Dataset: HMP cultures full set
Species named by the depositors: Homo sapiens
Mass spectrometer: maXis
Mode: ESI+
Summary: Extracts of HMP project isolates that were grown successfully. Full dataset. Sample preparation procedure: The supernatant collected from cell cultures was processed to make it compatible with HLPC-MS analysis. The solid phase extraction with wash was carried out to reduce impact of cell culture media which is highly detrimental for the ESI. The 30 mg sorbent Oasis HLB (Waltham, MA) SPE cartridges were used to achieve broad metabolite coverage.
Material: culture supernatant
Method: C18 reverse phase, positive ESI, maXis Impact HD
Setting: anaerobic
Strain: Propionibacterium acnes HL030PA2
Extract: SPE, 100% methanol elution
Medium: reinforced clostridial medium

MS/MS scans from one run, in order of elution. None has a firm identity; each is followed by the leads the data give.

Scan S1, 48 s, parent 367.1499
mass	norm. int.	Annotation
118.0630	187
130.0644	303	C9H8N+
144.0800	425	C10H10N+
146.0609	315	C9H8NO+
156.0778	319
168.0836	178
188.0723	245
229.0957	460	C13H13N2O2+
276.1235	207	C15H18NO4+ loss of C2H5NO3
331.1306	276
332.1160	415
349.1385	999	C17H21N2O6+ loss of H2O
350.1399	234
367.1471	174	C17H23N2O7+ (precursor)
Annotation: Likely 1-beta-D-Glucopyranosyl-L-tryptophan, NC(Cc1cn(C2OC(CO)C(O)C(O)C2O)c2ccccc12)C(=O)O or a close isomer (C17H22N2O7, [M+H]+). (p = 0.72).
Ranked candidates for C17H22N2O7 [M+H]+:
- 1-beta-D-Glucopyranosyl-L-tryptophan, NC(Cc1cn(C2OC(CO)C(O)C(O)C2O)c2ccccc12)C(=O)O, p=0.18
- Tryptophan 2-C-mannoside, NC(Cc1c(C2OC(CO)C(O)C(O)C2O)[nH]c2ccccc12)C(=O)O, p=0.11
- not listed, p=0.71

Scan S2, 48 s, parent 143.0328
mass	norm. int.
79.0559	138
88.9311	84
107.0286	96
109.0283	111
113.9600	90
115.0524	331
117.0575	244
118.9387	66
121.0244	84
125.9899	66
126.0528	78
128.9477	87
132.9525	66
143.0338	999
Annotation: Ion formula probably C6H7O4+. A better scan would help confirm this.

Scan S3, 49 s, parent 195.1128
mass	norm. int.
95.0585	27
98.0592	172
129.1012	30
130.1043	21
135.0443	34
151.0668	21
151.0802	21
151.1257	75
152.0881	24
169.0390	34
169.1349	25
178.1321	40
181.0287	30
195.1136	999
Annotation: Ion formula probably C10H15N2O2+.

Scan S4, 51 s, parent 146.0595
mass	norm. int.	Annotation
91.0543	48	C7H7+ loss of C2HNO
104.0566	31
112.0860	28
117.0562	125	C8H7N+•
118.0648	687	C8H8N+ loss of CO
119.0504	35
119.0665	47
136.0520	23
146.0592	999	C9H8NO+ (precursor)
Annotation: Ion formula C9H8NO+; adduct and structure open. A better scan would help confirm this. (p = 0.95)

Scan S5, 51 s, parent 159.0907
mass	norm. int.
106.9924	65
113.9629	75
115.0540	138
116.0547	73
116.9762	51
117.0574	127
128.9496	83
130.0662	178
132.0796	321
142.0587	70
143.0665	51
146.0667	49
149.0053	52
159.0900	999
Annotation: Ion formula probably C10H11N2+.

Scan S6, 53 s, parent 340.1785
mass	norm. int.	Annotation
86.0595	276	C4H8NO+
110.0699	999	C5H8N3+
120.0803	525	C8H10N+
130.0570	361
147.0772	630
155.0879	276
177.1013	979	C10H13N2O+
227.1063	505	C15H15O2+
231.1255	257	C14H17NO2+•
244.1285	563
260.1353	303
266.1212	575
284.1370	327	C16H18N3O2+ loss of C2H4N2
323.1431	517
Annotation: Tentatively Alogliptin, Cn1c(=O)cc(N2CCCC(N)C2)n(Cc2ccccc2C#N)c1=O (C18H21N5O2, [M+H]+). A better scan would help confirm this. (p = 0.52).
Ranked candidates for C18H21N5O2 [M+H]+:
- Alogliptin, Cn1c(=O)cc(N2CCCC(N)C2)n(Cc2ccccc2C#N)c1=O, p=0.52
- not listed, p=0.48

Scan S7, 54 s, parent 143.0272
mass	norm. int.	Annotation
88.9319	68
90.9455	57
99.0197	25
100.0220	85	C4H6NS+ loss of HNCO
101.0159	381	C3H5N2S+ loss of C2H2O
113.9658	36
117.9537	32
124.0226	33
125.0217	29
125.1000	25
129.0183	29
129.9390	22
133.9540	30
143.0276	999	C5H7N2OS+ (precursor)
Annotation: Ion C5H7N2OS+, likely [M+H]+ of C5H6N2OS; structure open. (p = 0.79).
Ranked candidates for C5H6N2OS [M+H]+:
- 2-Acetamidothiazole, CC(=O)Nc1nccs1, p=0.26
- not listed, p=0.74

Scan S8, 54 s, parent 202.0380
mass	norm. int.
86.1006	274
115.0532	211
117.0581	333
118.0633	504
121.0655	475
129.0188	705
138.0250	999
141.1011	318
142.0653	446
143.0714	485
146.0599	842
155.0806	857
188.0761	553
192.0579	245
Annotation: Unassigned.

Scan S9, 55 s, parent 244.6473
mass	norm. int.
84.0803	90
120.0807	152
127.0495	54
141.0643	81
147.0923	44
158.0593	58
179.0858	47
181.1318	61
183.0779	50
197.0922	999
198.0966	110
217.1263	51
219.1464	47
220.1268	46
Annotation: No annotation.

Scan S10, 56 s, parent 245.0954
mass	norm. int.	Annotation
86.0961	101	C5H12N+
120.0788	113
124.0877	43
130.0489	45	C5H8NO3+
130.0639	46	C9H8N+
141.0599	75
154.0670	62	C8H12NS+ loss of C2H5NO3
155.0133	48
160.9993	38
197.0909	999	C9H13N2O3+ loss of CH4S
198.0943	115
217.1337	58
227.1011	58
245.0986	139
Annotation: Ion C10H17N2O3S+, likely [M+H]+ of C10H16N2O3S; structure open. A better scan would help confirm this. (p = 0.90).
Ranked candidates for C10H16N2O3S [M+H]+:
- CSCCC1NC(=O)C2CC(O)CN2C1=O, p=0.39
- CSCCC1N=C(O)C2CCC(O)N2C1=O (in silico), p=0.06
- CSCCC1NC(=O)C2C(O)CCN2C1=O (in silico), p=0.03
- not listed, p=0.52

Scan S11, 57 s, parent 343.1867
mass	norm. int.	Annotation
110.0719	51	C5H8N3+
129.1005	59
130.0652	236	C9H8N+
136.0567	39
153.0620	75
155.0805	222	C7H11N2O2+
156.0842	37
157.0742	40
170.0591	83	C11H8NO+
171.1085	41
197.1086	48
284.1395	161	C16H18N3O2+ loss of CH5N3
326.1655	35
343.1881	999	C17H23N6O2+ (precursor)
Annotation: Tentatively NC(N)=NCCCC1NC(=O)C(Cc2c[nH]c3ccccc23)NC1=O or a related isomer (C17H22N6O2, [M+H]+). A better scan would help confirm this. (p = 0.57).
Ranked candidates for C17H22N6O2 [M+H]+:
- NC(N)=NCCCC1NC(=O)C(Cc2c[nH]c3ccccc23)NC1=O, p=0.57
- not listed, p=0.43

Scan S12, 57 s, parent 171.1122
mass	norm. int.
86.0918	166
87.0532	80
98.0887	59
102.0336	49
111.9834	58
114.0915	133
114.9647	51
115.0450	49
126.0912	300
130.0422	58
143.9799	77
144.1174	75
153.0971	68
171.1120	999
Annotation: Tentatively Levetiracetam, CCC(C(N)=O)N1CCCC1=O or a related isomer (C8H14N2O2, [M+H]+).

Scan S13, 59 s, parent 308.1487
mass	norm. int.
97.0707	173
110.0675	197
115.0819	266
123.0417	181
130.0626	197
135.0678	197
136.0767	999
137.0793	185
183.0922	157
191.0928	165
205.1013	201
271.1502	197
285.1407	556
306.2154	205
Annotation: Ion formula probably C16H22NO5+. A better scan would help confirm this. Much of the strong signal is not assigned to this ion.

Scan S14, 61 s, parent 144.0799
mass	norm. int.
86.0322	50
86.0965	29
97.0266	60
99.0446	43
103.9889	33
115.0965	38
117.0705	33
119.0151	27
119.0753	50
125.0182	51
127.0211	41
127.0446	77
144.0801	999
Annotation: Ion formula C10H10N+; adduct and structure open. A better scan would help confirm this.

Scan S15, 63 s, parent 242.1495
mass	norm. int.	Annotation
84.0439	228	C4H6NO+
86.0966	314	C5H12N+
110.0644	105
120.0812	91	C8H10N+
124.0547	64
141.1025	78	C7H13N2O+
153.1025	67	C8H13N2O+ loss of C3H7NO2
197.1255	709
218.9952	115
223.0209	83
225.1224	999	C11H17N2O3+ loss of NH3
226.1201	110
238.8148	83
242.1491	113	C11H20N3O3+ (precursor)
Annotation: Ion formula probably C11H20N3O3+. Class: Carboxylic acids and derivatives. A better scan would help confirm this. (p = 0.89).
Ranked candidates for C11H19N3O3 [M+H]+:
- CC(C)CC1NC(=O)C(CCC(N)=O)NC1=O, p=0.05
- CCC(C)C(NC(=O)C1CCC(=O)N1)C(N)=O (in silico), p=0.04
- 2-amino-N-(2,6-dioxopiperidin-3-yl)-2-ethylbutanamide, CCC(N)(CC)C(=O)NC1CCC(=O)NC1=O, p=0.03
- CC(C)CC(NC(=O)C1CCC(=O)N1)C(N)=O, p=0.03
- not listed, p=0.85
